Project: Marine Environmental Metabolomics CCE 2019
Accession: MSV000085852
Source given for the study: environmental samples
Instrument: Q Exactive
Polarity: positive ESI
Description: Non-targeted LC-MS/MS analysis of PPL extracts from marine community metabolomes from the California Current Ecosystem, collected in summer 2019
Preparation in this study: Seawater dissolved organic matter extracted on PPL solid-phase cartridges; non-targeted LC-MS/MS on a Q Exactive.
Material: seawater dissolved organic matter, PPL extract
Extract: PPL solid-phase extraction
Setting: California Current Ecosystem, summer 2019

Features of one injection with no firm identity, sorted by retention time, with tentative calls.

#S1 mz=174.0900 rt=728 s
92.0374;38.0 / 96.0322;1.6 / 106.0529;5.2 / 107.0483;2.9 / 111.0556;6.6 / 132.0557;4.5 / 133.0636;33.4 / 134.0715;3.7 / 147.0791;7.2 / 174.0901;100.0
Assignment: Losses from the precursor: HCN to 147.0791. Low-mass fragments fit 134.0715 C7H8N3+, 132.0557 C7H6N3+.

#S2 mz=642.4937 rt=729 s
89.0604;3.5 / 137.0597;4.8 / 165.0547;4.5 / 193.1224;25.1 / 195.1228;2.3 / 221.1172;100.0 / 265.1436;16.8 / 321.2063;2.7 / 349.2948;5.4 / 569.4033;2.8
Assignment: Candidate ion formulas, none certain: C36H68NO8+ (89% of fragment height). Assuming C36H68NO8+: main product ions: 349.2948 C19H41O5+, 265.1436 C15H21O4+, 221.1172 C13H17O3+, 193.1224 C12H17O2+, 165.0547 C9H9O3+, 137.0597 C8H9O2+.

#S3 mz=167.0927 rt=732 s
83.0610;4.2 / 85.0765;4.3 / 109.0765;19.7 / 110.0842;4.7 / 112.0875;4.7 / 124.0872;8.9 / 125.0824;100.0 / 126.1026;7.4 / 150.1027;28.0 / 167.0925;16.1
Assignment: C7H11N4O+; most likely C7H10N4O as [M+H]+. No structure assigned. Estimated probability 0.89.
Assigned peaks: 167.0925 C7H11N4O+ precursor; 125.0824 C5H9N4+ (C2H2O lost); 124.0872 C6H10N3+ (HNCO lost); 112.0875 C5H10N3+ (C2HNO lost); 109.0765 C6H9N2+ (CH2N2O lost); 85.0765 C4H9N2+ (C3H2N2O lost); 83.0610 C4H7N2+ (C3H4N2O lost)
Possible structures for C7H10N4O [M+H]+ (probability): CC(=O)Nc1nc(C)nc(C)n1 (in silico): 9%; CC(=O)Nc1nnc(C)c(C)n1 (in silico): 5%; N-(4-amino-2-methylpyrimidin-5-yl)acetamide, CC(=O)Nc1cnc(C)nc1N: 4%; none of these: 82%

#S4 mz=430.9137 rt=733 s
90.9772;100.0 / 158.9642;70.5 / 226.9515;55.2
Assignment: Likely salt cluster ion: C6H6O12Na7+. Estimated probability 0.84.

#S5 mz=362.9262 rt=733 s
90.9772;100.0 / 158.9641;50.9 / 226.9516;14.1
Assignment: Likely salt cluster ion: C5H5O10Na6+. Estimated probability 0.94.

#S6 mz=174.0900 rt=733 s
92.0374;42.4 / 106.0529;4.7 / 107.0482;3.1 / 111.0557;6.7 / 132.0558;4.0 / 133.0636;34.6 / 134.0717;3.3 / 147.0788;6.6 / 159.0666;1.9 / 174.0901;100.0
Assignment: Losses from the precursor: HCN to 147.0788. Low-mass fragments fit 134.0717 C7H8N3+, 132.0558 C7H6N3+.

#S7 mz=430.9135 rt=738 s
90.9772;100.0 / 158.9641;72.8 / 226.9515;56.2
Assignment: Likely salt cluster ion: C6H6O12Na7+. Estimated probability 0.84.

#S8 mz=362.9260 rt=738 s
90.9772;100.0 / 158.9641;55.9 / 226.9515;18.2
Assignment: Reads as inorganic or metal-containing ion. Estimated probability 0.80.

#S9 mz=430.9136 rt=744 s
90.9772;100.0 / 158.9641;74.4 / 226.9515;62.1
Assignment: Likely salt cluster ion: C6H6O12Na7+. Estimated probability 0.84.

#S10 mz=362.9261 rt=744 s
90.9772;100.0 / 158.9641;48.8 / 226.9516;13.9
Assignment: Likely salt cluster ion: C5H5O10Na6+. Estimated probability 0.94.

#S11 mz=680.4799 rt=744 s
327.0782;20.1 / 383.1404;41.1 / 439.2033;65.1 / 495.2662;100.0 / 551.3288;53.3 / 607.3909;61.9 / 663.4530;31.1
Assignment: [M+NH4]+ of C42H63O4P, probably Tris(2,4-di-tert-butylphenyl)phosphate, CC(C)(C)c1ccc(OP(=O)(Oc2ccc(C(C)(C)C)cc2C(C)(C)C)Oc2ccc(C(C)(C)C)cc2C(C)(C)C)c(C(C)(C)C)c1. Likely class: Organic phosphoric acids and derivatives. Estimated probability 0.84.
Assigned peaks: 607.3909 C38H56O4P+ (C4H11N lost); 551.3288 C34H48O4P+; 495.2662 C30H40O4P+; 439.2033 C26H32O4P+; 383.1404 C22H24O4P+; 327.0782 C18H16O4P+
Possible structures for C42H63O4P [M+NH4]+ (probability): Tris(2,4-di-tert-butylphenyl)phosphate, CC(C)(C)c1ccc(OP(=O)(Oc2ccc(C(C)(C)C)cc2C(C)(C)C)Oc2ccc(C(C)(C)C)cc2C(C)(C)C)c(C(C)(C)C)c1: 84%; none of these: 16%

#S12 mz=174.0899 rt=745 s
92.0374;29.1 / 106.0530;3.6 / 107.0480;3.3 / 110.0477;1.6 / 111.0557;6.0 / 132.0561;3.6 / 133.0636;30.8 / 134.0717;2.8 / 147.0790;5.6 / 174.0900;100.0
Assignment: Losses from the precursor: HCN to 147.0790. Low-mass fragments fit 134.0717 C7H8N3+, 132.0561 C7H6N3+.

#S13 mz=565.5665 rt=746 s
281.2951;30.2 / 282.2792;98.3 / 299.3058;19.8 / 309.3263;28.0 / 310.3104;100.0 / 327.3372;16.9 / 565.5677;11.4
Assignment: Likely N-[2-(hexadecanoylamino)ethyl]octadecanamide, CCCCCCCCCCCCCCCCCC(=O)NCCNC(=O)CCCCCCCCCCCCCCC or a close isomer (C36H72N2O2, [M+H]+). Likely class: Fatty Acyls. Estimated probability 0.73.
Assigned peaks: 565.5677 C36H73N2O2+ precursor; 327.3372 C20H43N2O+; 310.3104 C20H40NO+; 309.3263 C20H41N2+; 299.3058 C18H39N2O+; 282.2792 C18H36NO+; 281.2951 C18H37N2+
Possible structures for C36H72N2O2 [M+H]+ (probability): N-[2-(hexadecanoylamino)ethyl]octadecanamide, CCCCCCCCCCCCCCCCCC(=O)NCCNC(=O)CCCCCCCCCCCCCCC: 73%; none of these: 27%

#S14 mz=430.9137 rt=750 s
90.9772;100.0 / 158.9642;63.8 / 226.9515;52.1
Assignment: Likely salt cluster ion: C6H6O12Na7+. Estimated probability 0.84.

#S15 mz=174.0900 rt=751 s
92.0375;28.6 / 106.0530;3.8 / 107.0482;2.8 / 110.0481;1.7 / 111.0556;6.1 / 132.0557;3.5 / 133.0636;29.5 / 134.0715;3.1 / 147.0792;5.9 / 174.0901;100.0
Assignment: Losses from the precursor: HCN to 147.0792. Low-mass fragments fit 134.0715 C7H8N3+, 132.0557 C7H6N3+.

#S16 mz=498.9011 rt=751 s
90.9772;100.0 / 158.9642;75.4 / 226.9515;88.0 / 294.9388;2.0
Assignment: Likely salt cluster ion: C7H3O10F6Na6+. Estimated probability 0.96.

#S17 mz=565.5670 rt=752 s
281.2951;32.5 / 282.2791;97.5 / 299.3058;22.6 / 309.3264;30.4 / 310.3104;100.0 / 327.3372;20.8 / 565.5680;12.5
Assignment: Likely N-[2-(hexadecanoylamino)ethyl]octadecanamide, CCCCCCCCCCCCCCCCCC(=O)NCCNC(=O)CCCCCCCCCCCCCCC or a close isomer (C36H72N2O2, [M+H]+). Likely class: Fatty Acyls. Estimated probability 0.73.
Assigned peaks: 565.5680 C36H73N2O2+ precursor; 327.3372 C20H43N2O+; 310.3104 C20H40NO+; 309.3264 C20H41N2+; 299.3058 C18H39N2O+; 282.2791 C18H36NO+; 281.2951 C18H37N2+
Possible structures for C36H72N2O2 [M+H]+ (probability): N-[2-(hexadecanoylamino)ethyl]octadecanamide, CCCCCCCCCCCCCCCCCC(=O)NCCNC(=O)CCCCCCCCCCCCCCC: 73%; none of these: 27%

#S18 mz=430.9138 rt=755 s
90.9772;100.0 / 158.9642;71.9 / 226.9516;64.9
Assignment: Likely salt cluster ion: C6H6O12Na7+. Estimated probability 0.84.

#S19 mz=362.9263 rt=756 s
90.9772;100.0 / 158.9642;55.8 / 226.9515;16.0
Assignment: Likely salt cluster ion: C5H5O10Na6+. Estimated probability 0.94.

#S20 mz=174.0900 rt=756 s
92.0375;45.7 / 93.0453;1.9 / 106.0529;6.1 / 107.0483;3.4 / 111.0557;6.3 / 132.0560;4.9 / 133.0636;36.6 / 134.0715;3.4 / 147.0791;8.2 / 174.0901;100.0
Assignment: Losses from the precursor: HCN to 147.0791. Low-mass fragments fit 134.0715 C7H8N3+, 132.0560 C7H6N3+.

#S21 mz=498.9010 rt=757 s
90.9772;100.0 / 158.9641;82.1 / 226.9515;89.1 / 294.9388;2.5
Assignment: Likely salt cluster ion: C7H3O10F6Na6+. Estimated probability 0.96.

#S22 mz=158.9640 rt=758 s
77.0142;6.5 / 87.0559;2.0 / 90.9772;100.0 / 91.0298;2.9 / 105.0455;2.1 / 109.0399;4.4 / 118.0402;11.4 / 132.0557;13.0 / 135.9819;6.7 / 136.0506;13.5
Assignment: Unknown.

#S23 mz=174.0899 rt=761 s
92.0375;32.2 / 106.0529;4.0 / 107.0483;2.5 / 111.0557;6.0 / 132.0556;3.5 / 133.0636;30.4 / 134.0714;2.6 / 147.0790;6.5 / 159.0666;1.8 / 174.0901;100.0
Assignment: Losses from the precursor: HCN to 147.0790. Low-mass fragments fit 159.0666 C8H7N4+, 134.0714 C7H8N3+, 132.0556 C7H6N3+.

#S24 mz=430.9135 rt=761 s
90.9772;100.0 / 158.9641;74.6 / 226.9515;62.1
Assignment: Likely salt cluster ion: C6H6O12Na7+. Estimated probability 0.84.

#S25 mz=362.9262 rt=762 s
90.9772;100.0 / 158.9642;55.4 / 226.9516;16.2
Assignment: Likely salt cluster ion: C5H5O10Na6+. Estimated probability 0.94.

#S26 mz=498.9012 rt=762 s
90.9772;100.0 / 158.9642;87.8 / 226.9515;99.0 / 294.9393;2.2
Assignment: Likely salt cluster ion: C7H3O10F6Na6+. Estimated probability 0.96.

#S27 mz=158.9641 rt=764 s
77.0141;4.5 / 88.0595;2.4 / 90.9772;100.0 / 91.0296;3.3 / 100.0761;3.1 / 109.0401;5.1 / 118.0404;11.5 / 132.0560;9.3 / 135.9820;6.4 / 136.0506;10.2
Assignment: Unassigned.

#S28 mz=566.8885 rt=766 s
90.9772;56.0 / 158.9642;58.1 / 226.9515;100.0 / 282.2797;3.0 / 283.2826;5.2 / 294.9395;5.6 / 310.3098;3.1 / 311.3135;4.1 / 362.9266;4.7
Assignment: Reads as inorganic or metal-containing ion. Estimated probability 0.80.

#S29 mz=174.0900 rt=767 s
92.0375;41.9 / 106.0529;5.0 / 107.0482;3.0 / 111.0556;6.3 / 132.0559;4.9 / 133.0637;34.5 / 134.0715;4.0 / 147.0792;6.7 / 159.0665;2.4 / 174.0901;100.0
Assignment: Losses from the precursor: HCN to 147.0792. Low-mass fragments fit 134.0715 C7H8N3+, 132.0559 C7H6N3+.

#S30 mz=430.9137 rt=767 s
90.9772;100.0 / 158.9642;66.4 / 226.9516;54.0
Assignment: Likely salt cluster ion: C6H6O12Na7+. Estimated probability 0.84.

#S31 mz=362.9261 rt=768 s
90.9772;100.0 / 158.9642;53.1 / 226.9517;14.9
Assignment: Likely salt cluster ion: C5H5O10Na6+. Estimated probability 0.94.

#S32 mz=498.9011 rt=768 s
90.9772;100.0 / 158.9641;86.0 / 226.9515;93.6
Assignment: Likely salt cluster ion: C7H3O10F6Na6+. Estimated probability 0.96.

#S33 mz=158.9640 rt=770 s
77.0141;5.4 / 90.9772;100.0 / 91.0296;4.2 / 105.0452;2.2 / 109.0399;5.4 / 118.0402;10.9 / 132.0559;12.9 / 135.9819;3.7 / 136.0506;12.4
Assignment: Unassigned.

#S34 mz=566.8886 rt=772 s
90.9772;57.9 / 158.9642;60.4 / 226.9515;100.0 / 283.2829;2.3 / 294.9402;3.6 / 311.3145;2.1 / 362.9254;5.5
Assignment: Reads as inorganic or metal-containing ion. Estimated probability 0.80.
